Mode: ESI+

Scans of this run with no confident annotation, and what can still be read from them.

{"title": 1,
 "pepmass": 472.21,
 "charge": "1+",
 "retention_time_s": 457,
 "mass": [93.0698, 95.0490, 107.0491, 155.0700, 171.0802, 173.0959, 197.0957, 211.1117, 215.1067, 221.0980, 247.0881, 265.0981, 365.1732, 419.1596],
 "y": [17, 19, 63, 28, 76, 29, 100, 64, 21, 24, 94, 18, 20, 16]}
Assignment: Fragments with one fitting formula: 155.0700 C8H11O3+, 107.0491 C7H7O+, 95.0490 C6H7O+, 93.0698 C7H9+.

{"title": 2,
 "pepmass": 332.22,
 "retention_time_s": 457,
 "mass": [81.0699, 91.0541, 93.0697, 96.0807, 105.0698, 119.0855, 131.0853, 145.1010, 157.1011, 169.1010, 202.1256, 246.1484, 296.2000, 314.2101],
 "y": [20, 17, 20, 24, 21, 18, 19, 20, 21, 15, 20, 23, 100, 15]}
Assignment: Fragments with one fitting formula: 157.1011 C12H13+, 105.0698 C8H9+, 96.0807 C6H10N+, 93.0697 C7H9+, 81.0699 C6H9+.

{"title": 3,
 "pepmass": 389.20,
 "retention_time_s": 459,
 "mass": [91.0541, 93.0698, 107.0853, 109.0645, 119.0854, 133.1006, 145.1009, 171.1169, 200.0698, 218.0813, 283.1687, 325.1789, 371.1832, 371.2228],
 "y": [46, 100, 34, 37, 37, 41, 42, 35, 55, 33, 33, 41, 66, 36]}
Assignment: Fragments with one fitting formula: 133.1006 C10H13+, 119.0854 C9H11+, 109.0645 C7H9O+, 93.0698 C7H9+, 91.0541 C7H7+. Possible markers: 91.0541 (benzyl or tropylium).
